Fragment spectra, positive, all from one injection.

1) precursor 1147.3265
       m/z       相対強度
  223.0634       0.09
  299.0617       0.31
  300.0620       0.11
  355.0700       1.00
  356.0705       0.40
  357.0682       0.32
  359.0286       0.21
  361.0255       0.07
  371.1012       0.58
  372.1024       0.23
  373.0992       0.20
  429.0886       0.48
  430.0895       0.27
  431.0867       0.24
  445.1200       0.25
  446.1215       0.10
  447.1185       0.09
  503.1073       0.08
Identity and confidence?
Reads as siloxane background ion. Retention 832 s.

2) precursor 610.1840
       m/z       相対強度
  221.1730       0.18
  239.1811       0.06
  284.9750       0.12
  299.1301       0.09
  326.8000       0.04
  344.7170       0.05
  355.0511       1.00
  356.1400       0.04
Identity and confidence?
Reads as siloxane background ion. A better scan would help confirm this. Retention 841 s.

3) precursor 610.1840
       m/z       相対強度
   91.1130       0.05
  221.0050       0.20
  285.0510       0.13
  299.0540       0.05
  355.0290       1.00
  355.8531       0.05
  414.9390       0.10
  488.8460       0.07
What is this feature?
Reads as siloxane background ion. A better scan would help confirm this. Retention 845 s.

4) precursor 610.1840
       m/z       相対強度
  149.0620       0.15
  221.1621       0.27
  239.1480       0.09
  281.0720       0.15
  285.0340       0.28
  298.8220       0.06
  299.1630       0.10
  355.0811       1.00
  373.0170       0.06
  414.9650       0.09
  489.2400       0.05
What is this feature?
Reads as siloxane background ion. A better scan would help confirm this. Retention 837 s.

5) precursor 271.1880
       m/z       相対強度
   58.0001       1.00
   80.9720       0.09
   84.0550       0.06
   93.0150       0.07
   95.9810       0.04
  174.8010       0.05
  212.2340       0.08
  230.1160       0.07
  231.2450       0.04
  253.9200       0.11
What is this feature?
Ion formula C13H28NaO4+; adduct and structure open. Another ion of the same compound would help confirm this. Much of the strong signal is not assigned to this ion. Retention 835 s.

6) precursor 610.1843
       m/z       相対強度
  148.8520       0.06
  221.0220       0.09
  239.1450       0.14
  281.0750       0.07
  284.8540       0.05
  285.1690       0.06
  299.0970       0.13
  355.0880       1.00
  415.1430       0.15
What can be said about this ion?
Reads as siloxane background ion. A better scan would help confirm this. Retention 833 s.

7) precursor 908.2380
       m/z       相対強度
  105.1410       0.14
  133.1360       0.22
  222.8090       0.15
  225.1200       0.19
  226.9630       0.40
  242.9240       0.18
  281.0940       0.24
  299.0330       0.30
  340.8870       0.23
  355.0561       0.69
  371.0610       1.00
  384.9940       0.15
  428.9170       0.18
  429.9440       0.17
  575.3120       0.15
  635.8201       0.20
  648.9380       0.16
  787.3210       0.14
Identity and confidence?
Reads as siloxane background ion. A better scan would help confirm this. Retention 832 s.

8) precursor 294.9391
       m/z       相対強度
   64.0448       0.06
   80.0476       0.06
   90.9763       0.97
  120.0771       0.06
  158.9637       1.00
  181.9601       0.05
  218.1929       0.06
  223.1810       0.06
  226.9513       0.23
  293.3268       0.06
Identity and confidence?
Reads as inorganic or metal-containing ion. Retention 834 s.

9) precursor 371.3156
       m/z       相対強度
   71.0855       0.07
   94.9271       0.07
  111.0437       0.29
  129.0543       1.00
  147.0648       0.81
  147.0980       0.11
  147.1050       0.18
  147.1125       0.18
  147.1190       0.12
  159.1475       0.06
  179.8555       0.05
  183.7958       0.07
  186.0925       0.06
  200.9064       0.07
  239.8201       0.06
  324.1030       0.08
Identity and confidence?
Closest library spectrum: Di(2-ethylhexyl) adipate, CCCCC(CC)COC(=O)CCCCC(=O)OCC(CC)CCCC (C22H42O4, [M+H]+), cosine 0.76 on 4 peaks; too weak to name it. Candidate ion formulas, none certain: C22H43O4+ (score 0.66, explains 43%). Top candidate: [M+H]+ of C22H42O4. Under C22H43O4+: main product ions: 147.0648 C6H11O4+, 129.0543 C6H9O3+, 111.0437 C6H7O2+, 71.0855 C5H11+. Retention 841 s.

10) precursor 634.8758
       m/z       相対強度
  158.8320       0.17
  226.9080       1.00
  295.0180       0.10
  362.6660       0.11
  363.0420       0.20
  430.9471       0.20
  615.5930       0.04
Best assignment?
Reads as inorganic or metal-containing ion. A better scan would help confirm this. Retention 847 s.

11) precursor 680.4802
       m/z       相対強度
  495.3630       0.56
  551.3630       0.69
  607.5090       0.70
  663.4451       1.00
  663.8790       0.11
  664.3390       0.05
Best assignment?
Tentative composition C42H67NO4P+. Another ion of the same compound would help confirm this. Retention 834 s.

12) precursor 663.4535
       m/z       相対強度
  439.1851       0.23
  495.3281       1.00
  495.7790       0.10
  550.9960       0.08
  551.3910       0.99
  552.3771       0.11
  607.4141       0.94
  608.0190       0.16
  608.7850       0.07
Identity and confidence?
Ion formula C42H64O4P+; adduct and structure open. A better scan would help confirm this. Much of the strong signal is not assigned to this ion. Retention 843 s.

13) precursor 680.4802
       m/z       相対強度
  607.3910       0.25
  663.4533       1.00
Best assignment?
Tentative composition C42H67NO4P+. Another ion of the same compound would help confirm this. Retention 835 s.
Peak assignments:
- 663.4533 = C42H64O4P+ (loss of NH3)
- 607.3910 = C38H56O4P+ (loss of C4H11N)

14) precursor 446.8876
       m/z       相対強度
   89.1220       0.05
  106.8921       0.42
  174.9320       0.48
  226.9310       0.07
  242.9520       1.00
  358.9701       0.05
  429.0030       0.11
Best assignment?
Reads as inorganic or metal-containing ion. Retention 843 s.

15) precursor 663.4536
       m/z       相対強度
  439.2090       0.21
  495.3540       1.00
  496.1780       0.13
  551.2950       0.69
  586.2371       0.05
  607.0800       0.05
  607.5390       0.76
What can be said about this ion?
Ion formula C42H64O4P+; adduct and structure open. A better scan would help confirm this. Much of the strong signal is not assigned to this ion. Retention 847 s.

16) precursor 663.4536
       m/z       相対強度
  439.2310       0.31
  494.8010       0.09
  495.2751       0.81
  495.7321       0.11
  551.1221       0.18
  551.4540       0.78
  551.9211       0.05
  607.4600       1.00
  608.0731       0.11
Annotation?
Ion formula C42H64O4P+; adduct and structure open. A better scan would help confirm this. Much of the strong signal is not assigned to this ion. Retention 831 s.

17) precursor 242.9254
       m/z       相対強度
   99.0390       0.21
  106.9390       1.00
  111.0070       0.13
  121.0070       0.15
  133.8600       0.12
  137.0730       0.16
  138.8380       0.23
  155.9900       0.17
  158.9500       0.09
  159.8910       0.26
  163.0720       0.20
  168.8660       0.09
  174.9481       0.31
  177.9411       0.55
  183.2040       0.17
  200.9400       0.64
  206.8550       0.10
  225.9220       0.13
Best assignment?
Reads as inorganic or metal-containing ion. Retention 845 s.

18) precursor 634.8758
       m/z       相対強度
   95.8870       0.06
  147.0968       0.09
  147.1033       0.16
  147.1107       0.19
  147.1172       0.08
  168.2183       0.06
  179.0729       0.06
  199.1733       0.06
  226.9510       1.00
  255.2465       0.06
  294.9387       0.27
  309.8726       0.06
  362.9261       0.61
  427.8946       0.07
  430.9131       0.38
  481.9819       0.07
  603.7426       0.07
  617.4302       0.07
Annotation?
Reads as inorganic or metal-containing ion. A better scan would help confirm this. Retention 847 s.

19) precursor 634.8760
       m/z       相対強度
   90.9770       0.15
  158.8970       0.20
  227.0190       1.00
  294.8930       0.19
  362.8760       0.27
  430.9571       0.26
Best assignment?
Reads as inorganic or metal-containing ion. Retention 835 s.

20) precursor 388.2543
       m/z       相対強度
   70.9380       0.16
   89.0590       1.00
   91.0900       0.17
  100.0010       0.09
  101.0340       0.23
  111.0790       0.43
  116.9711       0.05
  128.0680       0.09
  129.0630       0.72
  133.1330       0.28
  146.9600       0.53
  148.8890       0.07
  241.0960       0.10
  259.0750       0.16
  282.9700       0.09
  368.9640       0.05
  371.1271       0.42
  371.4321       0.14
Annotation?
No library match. Formula: undetermined. By mass alone: 133.1330 C6H17N2O+, 101.0340 C3H5N2O2+. Retention 838 s.

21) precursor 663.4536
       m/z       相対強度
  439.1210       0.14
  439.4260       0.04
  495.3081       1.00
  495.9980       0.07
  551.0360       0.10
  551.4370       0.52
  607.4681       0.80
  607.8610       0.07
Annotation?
Ion formula C42H64O4P+; adduct and structure open. A better scan would help confirm this. Retention 835 s.

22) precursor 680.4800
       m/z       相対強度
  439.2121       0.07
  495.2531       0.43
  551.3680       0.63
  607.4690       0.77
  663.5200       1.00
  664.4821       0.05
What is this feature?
Tentative composition C42H67NO4P+. Another ion of the same compound would help confirm this. Retention 846 s.

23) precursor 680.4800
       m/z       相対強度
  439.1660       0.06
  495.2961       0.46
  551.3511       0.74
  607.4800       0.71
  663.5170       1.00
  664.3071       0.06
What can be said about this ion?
Tentative composition C42H67NO4P+. Another ion of the same compound would help confirm this. Much of the strong signal is not assigned to this ion. Retention 838 s.

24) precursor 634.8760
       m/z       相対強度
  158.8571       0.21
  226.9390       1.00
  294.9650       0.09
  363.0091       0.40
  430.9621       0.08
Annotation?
Reads as inorganic or metal-containing ion. A better scan would help confirm this. Retention 839 s.

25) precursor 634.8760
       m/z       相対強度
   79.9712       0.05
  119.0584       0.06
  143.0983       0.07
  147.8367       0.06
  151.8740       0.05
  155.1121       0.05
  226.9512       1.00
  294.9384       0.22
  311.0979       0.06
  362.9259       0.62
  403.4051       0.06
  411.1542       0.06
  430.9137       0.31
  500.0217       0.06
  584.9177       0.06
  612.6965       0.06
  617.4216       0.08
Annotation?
Reads as inorganic or metal-containing ion. Retention 835 s.

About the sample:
Organism or sample type: Komagataella phaffii
Instrument: Orbitrap ID-X
Run details: material: yeast cells; method: reverse phase, positive mode, MSn (MS3) on Orbitrap ID-X
Data set: Komagataella phaffii lipids RP IDX
Repository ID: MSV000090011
